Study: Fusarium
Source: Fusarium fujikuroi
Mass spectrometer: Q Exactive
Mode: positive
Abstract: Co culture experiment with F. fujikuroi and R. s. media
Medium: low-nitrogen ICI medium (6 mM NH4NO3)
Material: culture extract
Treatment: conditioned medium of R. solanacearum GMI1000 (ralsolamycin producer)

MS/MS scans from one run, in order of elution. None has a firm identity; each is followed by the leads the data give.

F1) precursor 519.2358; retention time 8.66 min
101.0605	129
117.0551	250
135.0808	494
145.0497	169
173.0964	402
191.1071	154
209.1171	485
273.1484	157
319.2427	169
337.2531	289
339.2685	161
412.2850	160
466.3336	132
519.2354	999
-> Fragments with one fitting formula: 117.0551 C5H9O3+, 101.0605 C5H9O2+. No confident formula. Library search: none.

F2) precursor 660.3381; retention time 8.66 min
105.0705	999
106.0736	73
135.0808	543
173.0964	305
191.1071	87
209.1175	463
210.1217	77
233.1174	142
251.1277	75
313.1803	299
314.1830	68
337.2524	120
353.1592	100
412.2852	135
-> Fragments with one fitting formula: 105.0705 C8H9+. No confident formula. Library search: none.

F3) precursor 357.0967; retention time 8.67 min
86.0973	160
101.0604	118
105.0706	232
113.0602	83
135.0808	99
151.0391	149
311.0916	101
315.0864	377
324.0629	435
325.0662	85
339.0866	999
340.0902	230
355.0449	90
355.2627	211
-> Mass differences fit H2O to 339.0866, C2H2O to 315.0864, CH2O2 to 311.0916. Fragments with one fitting formula: 113.0602 C6H9O2+, 105.0706 C8H9+, 101.0604 C5H9O2+, 86.0973 C5H12N+. No confident formula. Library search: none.

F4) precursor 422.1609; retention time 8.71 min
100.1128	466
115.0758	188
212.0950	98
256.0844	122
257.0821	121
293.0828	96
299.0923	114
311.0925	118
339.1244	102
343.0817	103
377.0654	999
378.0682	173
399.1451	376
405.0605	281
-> Fragments with one fitting formula: 115.0758 C6H11O2+, 100.1128 C6H14N+. No confident formula. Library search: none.

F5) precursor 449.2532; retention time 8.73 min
73.0658	48	C4H9O+
119.0496	677	C8H7O+
120.0529	57
131.0497	81	C9H7O+
135.0807	52
149.0600	248	C9H9O2+
161.0962	999	C11H13O+
162.0996	124
173.0963	87	C12H13O+
191.1070	133	C12H15O2+
209.1171	167	C12H17O3+
213.1279	79	C15H17O+
337.2529	70	C24H33O+
412.2849	55
-> Ion formula probably C25H37O7+. (p = 0.65)

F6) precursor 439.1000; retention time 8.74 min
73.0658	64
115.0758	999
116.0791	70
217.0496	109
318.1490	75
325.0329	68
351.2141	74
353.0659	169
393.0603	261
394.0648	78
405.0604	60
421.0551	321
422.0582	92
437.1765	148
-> Mass differences fit C2H6O to 393.0603. Fragments with one fitting formula: 115.0758 C6H11O2+, 73.0658 C4H9O+. No confident formula. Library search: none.

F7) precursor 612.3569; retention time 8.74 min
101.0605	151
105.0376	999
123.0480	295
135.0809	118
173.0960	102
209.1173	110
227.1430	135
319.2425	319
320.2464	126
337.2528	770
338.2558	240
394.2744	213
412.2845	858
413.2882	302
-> Fragments with one fitting formula: 101.0605 C5H9O2+. Tentative formulas, best first: C32H54NO8S+ 0.10. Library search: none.

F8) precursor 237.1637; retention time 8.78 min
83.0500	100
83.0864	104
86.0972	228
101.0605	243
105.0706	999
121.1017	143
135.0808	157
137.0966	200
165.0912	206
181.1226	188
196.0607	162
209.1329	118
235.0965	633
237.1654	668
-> Mass differences fit C2H4 to 209.1329. Fragments with one fitting formula: 121.1017 C9H13+, 105.0706 C8H9+, 86.0972 C5H12N+, 83.0864 C6H11+. No confident formula. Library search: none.

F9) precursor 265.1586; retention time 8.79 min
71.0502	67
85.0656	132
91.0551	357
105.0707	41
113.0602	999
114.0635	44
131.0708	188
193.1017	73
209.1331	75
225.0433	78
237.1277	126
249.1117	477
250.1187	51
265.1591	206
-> The ion is C19H21O+. This ion alone may not settle the call. Some main peaks are unassigned, so the spectrum may be mixed.

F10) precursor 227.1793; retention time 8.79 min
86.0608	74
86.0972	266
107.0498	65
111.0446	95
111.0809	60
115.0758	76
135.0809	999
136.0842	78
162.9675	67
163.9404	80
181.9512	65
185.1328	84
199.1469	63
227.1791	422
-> No confident formula. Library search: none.

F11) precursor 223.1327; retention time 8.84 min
83.0500	239	C5H7O+
111.0445	532	C6H7O2+
113.0602	598	C6H9O2+
115.0757	390	C6H11O2+
121.1017	343	C9H13+
135.1173	711	C10H15+ (C3H4O3 lost)
149.0963	999	C10H13O+ (C3H6O2 lost)
155.9748	296
156.9835	210
163.0754	213	C10H11O2+ (C3H8O lost)
177.1277	625	C12H17O+ (CH2O2 lost)
177.9566	237
200.9727	365
223.1323	694	C13H19O3+ (precursor)
-> Ion C13H19O3+, likely [M+H]+ of C13H18O3; structure open. (p = 0.85)

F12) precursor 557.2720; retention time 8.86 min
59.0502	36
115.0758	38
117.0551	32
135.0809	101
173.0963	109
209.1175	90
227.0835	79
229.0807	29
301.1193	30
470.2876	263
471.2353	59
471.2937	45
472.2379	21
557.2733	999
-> Fragments with one fitting formula: 117.0551 C5H9O3+, 115.0758 C6H11O2+, 59.0502 C3H7O+. No confident formula. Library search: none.

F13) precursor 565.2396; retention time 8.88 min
101.0604	133	C5H9O2+
117.0550	446	C5H9O3+
121.0652	999
135.0809	201
151.0392	144	C8H7O3+
173.0961	283	C12H13O+
185.1329	165	C14H17+
191.1068	115	C12H15O2+
209.1167	215	C12H17O3+
213.1273	127	C15H17O+
263.1066	153	C18H15O2+
265.1222	175	C18H17O2+
318.1492	141
336.1591	93	C21H22NO3+
-> Ion formula probably C27H37N2O11+. This ion alone may not settle the call. (p = 0.84)

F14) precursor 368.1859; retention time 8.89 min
101.0607	395	C5H9O2+
105.0704	746	C8H9+
121.0652	999
135.0811	304
151.0391	774	C8H7O3+
197.1329	694	C15H17+
219.0650	323	C12H11O4+
225.1279	410	C16H17O+
283.1700	392	C19H23O2+ (C3H3NO2 lost)
306.1465	431
327.0506	602
337.0343	542
366.1701	502
368.1841	337	C22H26NO4+ (precursor)
-> Ion C22H26NO4+, likely [M+H]+ of C22H25NO4; structure open. (p = 0.71)

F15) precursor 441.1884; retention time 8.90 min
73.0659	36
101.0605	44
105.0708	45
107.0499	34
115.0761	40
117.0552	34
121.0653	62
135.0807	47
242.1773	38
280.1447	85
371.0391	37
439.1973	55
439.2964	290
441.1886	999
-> Fragments with one fitting formula: 117.0552 C5H9O3+, 115.0761 C6H11O2+, 107.0499 C7H7O+, 105.0708 C8H9+, 101.0605 C5H9O2+, 73.0659 C4H9O+. No confident formula. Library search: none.

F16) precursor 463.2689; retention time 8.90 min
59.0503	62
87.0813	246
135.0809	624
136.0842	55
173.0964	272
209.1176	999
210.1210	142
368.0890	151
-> Fragments with one fitting formula: 87.0813 C5H11O+. No confident formula. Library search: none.

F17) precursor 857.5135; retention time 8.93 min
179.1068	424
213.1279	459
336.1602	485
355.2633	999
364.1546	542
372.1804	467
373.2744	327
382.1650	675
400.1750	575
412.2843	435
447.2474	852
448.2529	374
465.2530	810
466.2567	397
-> No confident formula. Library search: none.

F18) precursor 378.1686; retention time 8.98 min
69.0346	145	C4H5O+
101.0603	177	C5H9O2+
105.0705	259	C8H9+
115.0758	192	C6H11O2+
181.0864	154	C10H13O3+
290.1542	179	C20H20NO+ (C3H4O3 lost)
300.1376	217	C21H18NO+ (C2H6O3 lost)
318.1492	999	C21H20NO2+ (C2H4O2 lost)
319.1546	286
320.1646	156	C21H22NO2+ (C2H2O2 lost)
328.1336	163	C22H18NO2+ (CH6O2 lost)
346.1439	163	C22H20NO3+ (CH4O lost)
358.2731	530
378.1690	163	C23H24NO4+ (precursor)
-> Ion formula probably C23H24NO4+. (p = 0.65)

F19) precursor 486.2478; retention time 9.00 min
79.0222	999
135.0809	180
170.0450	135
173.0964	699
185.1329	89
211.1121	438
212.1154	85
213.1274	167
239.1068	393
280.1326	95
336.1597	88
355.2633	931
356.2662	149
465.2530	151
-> No confident formula. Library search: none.

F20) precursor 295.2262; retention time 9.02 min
67.0552	325	C5H7+
71.0866	518	C5H11+
81.0708	409	C6H9+
95.0863	386	C7H11+
97.1020	342	C7H13+
99.0812	528	C6H11O+
105.0705	760	C8H9+
107.0861	340	C8H11+
115.0758	735	C6H11O2+
125.0966	412	C8H13O+
151.1119	365	C10H15O+
183.0631	999
277.2163	706	C18H29O2+ (H2O lost)
295.2276	327	C18H31O3+ (precursor)
-> Ion C18H31O3+, likely [M+H]+ of C18H30O3; structure open. (p = 0.85)

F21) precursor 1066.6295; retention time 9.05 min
337.2527	45	C24H33O+
355.2632	999	C24H35O2+
356.2665	249
373.2736	141	C24H37O3+
-> Ion C56H92NO18+, likely [2M+NH4]+ of C28H44O9; structure open. This ion alone may not settle the call. (p = 0.89)

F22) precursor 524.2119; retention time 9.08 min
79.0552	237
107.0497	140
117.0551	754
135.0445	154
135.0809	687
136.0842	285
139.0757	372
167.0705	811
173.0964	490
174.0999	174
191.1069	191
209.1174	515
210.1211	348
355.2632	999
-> Fragments with one fitting formula: 117.0551 C5H9O3+, 107.0497 C7H7O+, 79.0552 C6H7+. No confident formula. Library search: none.

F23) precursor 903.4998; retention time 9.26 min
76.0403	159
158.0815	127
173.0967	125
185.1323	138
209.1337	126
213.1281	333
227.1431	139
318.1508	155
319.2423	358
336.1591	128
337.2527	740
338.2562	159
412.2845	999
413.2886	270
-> Fragments with one fitting formula: 76.0403 C2H6NO2+. No confident formula. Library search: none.

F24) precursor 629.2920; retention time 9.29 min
101.0603	58	C5H9O2+
117.0551	57	C5H9O3+
121.0653	551
135.0808	163
173.0963	102	C12H13O+
209.1173	99	C12H17O3+
329.1757	61	C20H25O4+
337.2534	86	C24H33O+
355.2637	52
412.2824	72
471.2356	219	C25H36NaO7+
472.2364	59
542.3448	218
629.2926	999	C32H46NaO11+ (precursor)
-> Ion C32H46NaO11+, likely [M+Na]+ of C32H46O11; structure open. This ion alone may not settle the call. (p = 0.87)

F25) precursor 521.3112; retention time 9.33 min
73.0658	137	C4H9O+
90.0922	68
135.0809	877
136.0844	81
151.0393	81	C8H7O3+
161.0962	111	C11H13O+
173.0964	250	C12H13O+
191.1070	256	C12H15O2+
209.1175	999	C12H17O3+
210.1209	155
263.1644	83	C16H23O3+
281.1749	280	C16H25O4+
339.2678	109	C24H35O+
414.3008	153
-> Ion C29H45O8+, likely [M+H]+ of C29H44O8; structure open. (p = 0.86)

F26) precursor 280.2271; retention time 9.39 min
73.0658	237	C4H9O+
86.0973	551	C5H12N+
105.0706	204	C8H9+
121.1018	101	C9H13+
128.1075	453	C7H14NO+
135.0809	524
149.0965	126	C10H13O+
153.1276	393	C10H17O+
209.1177	94
233.0452	81
251.0550	144
261.0396	999
262.0430	168
280.2278	90	C17H30NO2+ (precursor)
-> The ion is C17H30NO2+. (p = 1.00)

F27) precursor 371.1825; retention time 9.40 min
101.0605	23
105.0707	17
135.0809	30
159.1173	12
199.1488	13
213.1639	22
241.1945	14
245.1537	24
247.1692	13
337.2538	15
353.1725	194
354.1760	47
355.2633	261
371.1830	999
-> Ion C20H28NaO5+, likely [M+Na]+ of C20H28O5; structure open.

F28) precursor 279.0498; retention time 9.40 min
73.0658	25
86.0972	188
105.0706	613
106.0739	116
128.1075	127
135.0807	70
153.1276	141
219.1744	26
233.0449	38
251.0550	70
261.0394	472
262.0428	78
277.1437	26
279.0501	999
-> Mass differences fit H2O to 261.0394, CO to 251.0550. Fragments with one fitting formula: 105.0706 C8H9+. No confident formula. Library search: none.

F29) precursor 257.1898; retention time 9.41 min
81.0707	179	C6H9+
95.0863	239	C7H11+
97.1020	320	C7H13+
101.0604	612
107.0860	348	C8H11+
109.1018	246	C8H13+
121.1017	147	C9H13+
123.1175	172	C9H15+
189.0858	299
195.1384	679
196.1417	241
199.1126	209	C14H15O+ (C4H10 lost)
239.1796	194	C18H23+ (H2O lost)
257.1909	999	C18H25O+ (precursor)
-> Ion formula probably C18H25O+. (p = 0.86)
